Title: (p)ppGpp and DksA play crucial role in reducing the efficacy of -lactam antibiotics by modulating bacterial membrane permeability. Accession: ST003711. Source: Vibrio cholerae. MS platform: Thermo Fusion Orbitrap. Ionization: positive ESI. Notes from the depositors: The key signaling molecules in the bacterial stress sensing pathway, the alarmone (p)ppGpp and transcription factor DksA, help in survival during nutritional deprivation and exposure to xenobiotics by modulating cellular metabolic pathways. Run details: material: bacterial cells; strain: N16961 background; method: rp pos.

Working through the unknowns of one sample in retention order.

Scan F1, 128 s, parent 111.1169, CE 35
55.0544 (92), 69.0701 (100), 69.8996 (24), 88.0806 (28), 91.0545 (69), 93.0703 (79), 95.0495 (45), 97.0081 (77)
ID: The ion is C8H15+. The spectrum may be mixed.

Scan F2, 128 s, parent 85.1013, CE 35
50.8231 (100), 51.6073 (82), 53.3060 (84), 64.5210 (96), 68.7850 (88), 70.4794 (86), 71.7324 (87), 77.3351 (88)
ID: Tentative composition C6H13+. This scan alone may not settle the call. Much of the strong signal is not assigned to this ion. The spectrum may be mixed.

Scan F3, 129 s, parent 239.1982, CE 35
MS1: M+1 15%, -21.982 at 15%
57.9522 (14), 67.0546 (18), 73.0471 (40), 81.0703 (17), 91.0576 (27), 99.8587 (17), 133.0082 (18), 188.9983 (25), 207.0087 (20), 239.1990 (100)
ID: Likely siloxane background ion. This scan alone may not settle the call. Confidence 0.93.

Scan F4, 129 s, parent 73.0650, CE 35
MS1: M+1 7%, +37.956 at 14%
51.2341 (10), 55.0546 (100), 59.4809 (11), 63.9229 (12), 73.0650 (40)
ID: The ion is C4H9O+. This scan alone may not settle the call. Confidence 0.97.
Ranked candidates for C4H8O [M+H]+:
2-methylpropanal, CC(C)C=O, p=0.13
Butanone, CCC(C)=O, p=0.07
Butanal, CCCC=O, p=0.04
other, p=0.76
Fragment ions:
55.0546 = C4H7+ loss of H2O
73.0650 = precursor

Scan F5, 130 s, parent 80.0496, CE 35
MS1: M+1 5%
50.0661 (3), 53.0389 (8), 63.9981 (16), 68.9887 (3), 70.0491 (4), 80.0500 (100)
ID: Tentative composition C5H6N+. Possibly formed in the source.

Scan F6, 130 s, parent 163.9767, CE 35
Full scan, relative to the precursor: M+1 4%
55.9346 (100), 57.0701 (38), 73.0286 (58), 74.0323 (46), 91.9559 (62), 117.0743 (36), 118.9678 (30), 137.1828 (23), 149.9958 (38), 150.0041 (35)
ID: Likely iron adduct ion: FeC3H8O4+. This scan alone may not settle the call. Confidence 0.83.

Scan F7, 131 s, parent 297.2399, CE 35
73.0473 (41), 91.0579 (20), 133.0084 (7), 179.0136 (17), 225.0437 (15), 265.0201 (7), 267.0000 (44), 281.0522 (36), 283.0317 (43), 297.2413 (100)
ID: The ion is C16H34NaO3+. Another ion of the same compound would help confirm this. Much of the strong signal is not assigned to this ion. The spectrum may be mixed.

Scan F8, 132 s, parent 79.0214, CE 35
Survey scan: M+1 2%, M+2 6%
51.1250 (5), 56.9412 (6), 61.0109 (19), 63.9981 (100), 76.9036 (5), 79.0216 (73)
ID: Likely Dimethyl sulfoxide, C[S+](C)[O-] or a close isomer (C2H6OS, [M+H]+). Class: Sulfoxides. Confidence 0.84.
Ranked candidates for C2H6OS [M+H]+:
Dimethyl sulfoxide, C[S+](C)[O-], p=0.39
2-Mercaptoethanol, OCCS, p=0.11
1-sulfanylethanol, CC(O)S, p=0.03
other, p=0.47
Fragment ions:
61.0109 = C2H5S+ loss of H2O
79.0216 = precursor

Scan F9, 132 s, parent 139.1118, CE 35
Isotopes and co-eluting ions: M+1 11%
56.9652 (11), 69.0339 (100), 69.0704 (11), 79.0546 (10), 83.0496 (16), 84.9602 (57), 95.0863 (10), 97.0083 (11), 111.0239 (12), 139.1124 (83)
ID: Likely formula C9H14O ([M+H]+, ion C9H15O+). Class: Organooxygen compounds. Confidence 0.84.
Ranked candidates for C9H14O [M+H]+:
Isophorone, CC1=CC(=O)CC(C)(C)C1, p=0.49
3,4,5-trimethylcyclohex-2-en-1-one, CC1=CC(=O)CC(C)C1C, p=0.09
3,5-dimethylcyclohept-2-en-1-one, CC1=CC(=O)CCC(C)C1, p=0.05
5-ethyl-3-methylcyclohex-2-en-1-one, CCC1CC(=O)C=C(C)C1, p=0.05
other, p=0.32
Fragment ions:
69.0339 = C4H5O+ loss of C5H10
69.0704 = C5H9+ loss of C4H6O
79.0546 = C6H7+ loss of C3H8O
83.0496 = C5H7O+ loss of C4H8
95.0863 = C7H11+ loss of C2H4O
139.1124 = precursor

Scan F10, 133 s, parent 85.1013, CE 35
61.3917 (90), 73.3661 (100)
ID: Tentative composition C6H13+. This scan alone may not settle the call. Much of the strong signal is not assigned to this ion. The spectrum may be mixed.

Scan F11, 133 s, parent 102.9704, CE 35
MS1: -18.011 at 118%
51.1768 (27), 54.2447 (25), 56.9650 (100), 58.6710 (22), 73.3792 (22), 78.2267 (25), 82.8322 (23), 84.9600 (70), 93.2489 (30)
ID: Likely inorganic or metal-containing ion. Confidence 0.80.

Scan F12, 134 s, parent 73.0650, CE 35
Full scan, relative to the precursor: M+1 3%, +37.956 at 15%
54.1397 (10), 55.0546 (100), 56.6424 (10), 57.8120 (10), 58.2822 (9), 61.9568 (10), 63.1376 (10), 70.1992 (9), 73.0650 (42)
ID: Likely formula C4H8O ([M+H]+, ion C4H9O+). This scan alone may not settle the call. Confidence 0.89.
Ranked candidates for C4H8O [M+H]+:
Tetrahydrofuran, C1CCOC1, p=0.31
Butanone, CCC(C)=O, p=0.07
2-methylpropanal, CC(C)C=O, p=0.05
Cyclobutanol, OC1CCC1, p=0.03
other, p=0.54
Fragment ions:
55.0546 = C4H7+ loss of H2O
73.0650 = precursor

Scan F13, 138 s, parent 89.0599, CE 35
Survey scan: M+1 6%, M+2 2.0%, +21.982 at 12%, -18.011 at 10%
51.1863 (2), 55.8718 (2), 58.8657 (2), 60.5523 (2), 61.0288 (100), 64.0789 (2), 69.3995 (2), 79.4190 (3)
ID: Tentatively Ethyl acetate, CCOC(C)=O or a related isomer (C4H8O2, [M+H]+). Confidence 0.51.
Ranked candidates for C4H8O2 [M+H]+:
Ethyl acetate, CCOC(C)=O, p=0.48
other, p=0.52
Fragment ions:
61.0288 = C2H5O2+ loss of C2H4

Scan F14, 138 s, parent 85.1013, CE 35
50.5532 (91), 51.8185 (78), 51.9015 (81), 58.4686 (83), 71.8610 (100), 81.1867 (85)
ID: The ion is C6H13+. This scan alone may not settle the call. Much of the strong signal is not assigned to this ion. The spectrum may be mixed.

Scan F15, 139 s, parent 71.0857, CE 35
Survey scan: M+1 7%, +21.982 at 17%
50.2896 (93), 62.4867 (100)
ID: The ion is C5H11+. Possibly formed in the source. Much of the strong signal is not assigned to this ion.

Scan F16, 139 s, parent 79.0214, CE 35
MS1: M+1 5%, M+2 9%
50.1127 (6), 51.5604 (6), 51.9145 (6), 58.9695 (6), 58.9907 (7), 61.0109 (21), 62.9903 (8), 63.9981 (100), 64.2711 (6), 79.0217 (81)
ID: Likely Dimethyl sulfoxide, C[S+](C)[O-] or a close isomer (C2H6OS, [M+H]+). Class: Sulfoxides. Confidence 0.87.
Ranked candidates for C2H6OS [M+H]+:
Dimethyl sulfoxide, C[S+](C)[O-], p=0.44
2-Mercaptoethanol, OCCS, p=0.04
other, p=0.52
Fragment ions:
61.0109 = C2H5S+ loss of H2O
62.9903 = CH3OS+ loss of CH4
79.0217 = precursor

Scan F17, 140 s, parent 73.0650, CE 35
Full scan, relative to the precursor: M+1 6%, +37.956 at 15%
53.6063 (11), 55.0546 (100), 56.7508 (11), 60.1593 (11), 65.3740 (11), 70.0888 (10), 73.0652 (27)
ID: The ion is C4H9O+. Confidence 0.99.
Ranked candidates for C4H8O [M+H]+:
2-methylpropanal, CC(C)C=O, p=0.14
Butanone, CCC(C)=O, p=0.08
other, p=0.78
Fragment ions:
55.0546 = C4H7+ loss of H2O
73.0652 = precursor

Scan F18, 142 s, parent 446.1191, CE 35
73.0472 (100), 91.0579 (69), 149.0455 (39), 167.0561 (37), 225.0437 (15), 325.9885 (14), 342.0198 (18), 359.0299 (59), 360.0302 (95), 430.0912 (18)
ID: Likely siloxane background ion. Confidence 0.95.

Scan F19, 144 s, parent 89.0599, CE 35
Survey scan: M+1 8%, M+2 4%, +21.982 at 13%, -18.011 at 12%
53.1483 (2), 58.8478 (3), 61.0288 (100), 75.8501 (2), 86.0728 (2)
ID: Tentatively Ethyl acetate, CCOC(C)=O or a related isomer (C4H8O2, [M+H]+). Confidence 0.51.
Ranked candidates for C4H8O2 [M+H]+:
Ethyl acetate, CCOC(C)=O, p=0.48
other, p=0.52
Fragment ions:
61.0288 = C2H5O2+ loss of C2H4

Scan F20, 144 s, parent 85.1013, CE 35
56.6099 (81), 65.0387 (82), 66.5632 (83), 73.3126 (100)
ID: Tentative composition C6H13+. This scan alone may not settle the call. Much of the strong signal is not assigned to this ion. The spectrum may be mixed.

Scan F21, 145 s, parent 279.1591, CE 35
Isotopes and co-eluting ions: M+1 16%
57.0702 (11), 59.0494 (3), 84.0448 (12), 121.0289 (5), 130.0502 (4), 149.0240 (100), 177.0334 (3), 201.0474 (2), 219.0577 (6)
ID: Likely Dibutyl phthalate, CCCCOC(=O)c1ccccc1C(=O)OCCCC or a close isomer (C16H22O4, [M+H]+). Class: Benzene and substituted derivatives. Confidence 0.80.
Ranked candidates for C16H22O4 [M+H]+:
Dibutyl phthalate, CCCCOC(=O)c1ccccc1C(=O)OCCCC, p=0.80
Diisobutyl phthalate, CC(C)COC(=O)c1ccccc1C(=O)OCC(C)C, p=0.06
other, p=0.14
Fragment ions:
57.0702 = C4H9+
121.0289 = C7H5O2+
149.0240 = C8H5O3+

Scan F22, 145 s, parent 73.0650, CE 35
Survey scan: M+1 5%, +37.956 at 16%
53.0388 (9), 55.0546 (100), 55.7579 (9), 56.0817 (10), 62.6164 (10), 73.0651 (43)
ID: The ion is C4H9O+. Confidence 1.00.
Ranked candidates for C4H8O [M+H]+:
Butanone, CCC(C)=O, p=0.33
2-methylpropanal, CC(C)C=O, p=0.18
Butanal, CCCC=O, p=0.07
other, p=0.42
Fragment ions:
55.0546 = C4H7+ loss of H2O
73.0651 = precursor

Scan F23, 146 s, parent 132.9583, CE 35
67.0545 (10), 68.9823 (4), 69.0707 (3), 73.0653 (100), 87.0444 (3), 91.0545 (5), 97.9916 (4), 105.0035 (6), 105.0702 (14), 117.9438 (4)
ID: No annotation. The spectrum may be mixed.

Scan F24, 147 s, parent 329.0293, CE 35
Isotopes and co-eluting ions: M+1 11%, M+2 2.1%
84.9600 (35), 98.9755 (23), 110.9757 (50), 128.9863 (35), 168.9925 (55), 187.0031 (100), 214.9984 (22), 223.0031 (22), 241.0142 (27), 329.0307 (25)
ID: Likely calcium adduct ion: CaC10H13N2O8+. This scan alone may not settle the call. Confidence 0.74.

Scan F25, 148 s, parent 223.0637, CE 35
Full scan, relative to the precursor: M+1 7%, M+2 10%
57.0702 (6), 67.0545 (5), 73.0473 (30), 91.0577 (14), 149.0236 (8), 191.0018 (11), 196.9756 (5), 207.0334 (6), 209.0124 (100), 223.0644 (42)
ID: Likely metal adduct ion. Confidence 0.55.

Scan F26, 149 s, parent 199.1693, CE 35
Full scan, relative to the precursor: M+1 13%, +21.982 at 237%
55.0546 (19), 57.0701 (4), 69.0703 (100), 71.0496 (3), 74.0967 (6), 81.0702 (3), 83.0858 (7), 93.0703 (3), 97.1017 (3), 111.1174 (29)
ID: Likely formula C12H22O2 ([M+H]+, ion C12H23O2+). Confidence 0.87.
Fragment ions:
55.0546 = C4H7+
57.0701 = C4H9+
69.0703 = C5H9+
83.0858 = C6H11+
111.1174 = C8H15+ loss of C4H8O2

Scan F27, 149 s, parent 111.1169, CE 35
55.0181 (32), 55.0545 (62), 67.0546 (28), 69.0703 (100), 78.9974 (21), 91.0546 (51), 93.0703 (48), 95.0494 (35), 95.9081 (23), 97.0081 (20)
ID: The ion is C8H15+. The spectrum may be mixed.

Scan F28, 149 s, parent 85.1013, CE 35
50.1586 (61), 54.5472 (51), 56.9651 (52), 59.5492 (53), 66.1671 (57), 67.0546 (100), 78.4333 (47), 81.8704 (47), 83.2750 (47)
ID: Tentative composition C6H13+. Much of the strong signal is not assigned to this ion. The spectrum may be mixed.

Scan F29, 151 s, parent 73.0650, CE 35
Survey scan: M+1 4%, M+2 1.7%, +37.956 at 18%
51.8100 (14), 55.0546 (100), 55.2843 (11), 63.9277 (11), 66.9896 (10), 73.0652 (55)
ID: The ion is C4H9O+. Confidence 1.00.
Ranked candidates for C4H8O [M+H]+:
2-methylpropanal, CC(C)C=O, p=0.37
Butanone, CCC(C)=O, p=0.14
Butanal, CCCC=O, p=0.09
other, p=0.40
Fragment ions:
55.0546 = C4H7+ loss of H2O
73.0652 = precursor

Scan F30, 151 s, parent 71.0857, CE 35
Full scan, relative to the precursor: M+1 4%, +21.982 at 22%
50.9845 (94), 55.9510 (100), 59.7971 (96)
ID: Tentative composition C5H11+. Possibly formed in the source. Much of the strong signal is not assigned to this ion.

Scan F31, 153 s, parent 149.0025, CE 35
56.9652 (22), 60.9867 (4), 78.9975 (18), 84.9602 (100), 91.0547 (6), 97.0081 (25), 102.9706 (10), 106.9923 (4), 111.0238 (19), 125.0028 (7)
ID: Likely calcium adduct ion: CaC5H5N2O+. Confidence 0.70. The spectrum may be mixed.

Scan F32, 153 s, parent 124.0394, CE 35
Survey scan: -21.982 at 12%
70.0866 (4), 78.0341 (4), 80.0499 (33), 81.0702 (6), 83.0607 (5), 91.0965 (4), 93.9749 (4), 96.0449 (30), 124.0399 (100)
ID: Likely nicotinic acid, O=C(O)c1cccnc1 (C6H5NO2, [M+H]+). Class: Pyridines and derivatives. Confidence 0.73.
Ranked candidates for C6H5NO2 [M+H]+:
nicotinic acid, O=C(O)c1cccnc1, p=0.73
Isonicotinic acid, O=C(O)c1ccncc1, p=0.07
1,4-dihydrofuro[3,4-b]pyrrol-6-one, O=C1OCc2cc[nH]c21, p=0.03
other, p=0.17
Fragment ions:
78.0341 = C5H4N+ loss of CH2O2
80.0499 = C5H6N+ loss of CO2
96.0449 = C5H6NO+ loss of CO
124.0399 = precursor

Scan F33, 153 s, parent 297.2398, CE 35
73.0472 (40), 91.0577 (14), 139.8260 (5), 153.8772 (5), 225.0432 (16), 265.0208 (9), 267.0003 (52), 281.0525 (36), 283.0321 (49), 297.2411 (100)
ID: The ion is C16H34NaO3+. Another ion of the same compound would help confirm this. Much of the strong signal is not assigned to this ion. The spectrum may be mixed.

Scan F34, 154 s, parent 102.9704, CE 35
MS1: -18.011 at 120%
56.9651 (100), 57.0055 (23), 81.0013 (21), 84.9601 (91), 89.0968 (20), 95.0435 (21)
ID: Likely inorganic or metal-containing ion. This scan alone may not settle the call. Confidence 0.78.
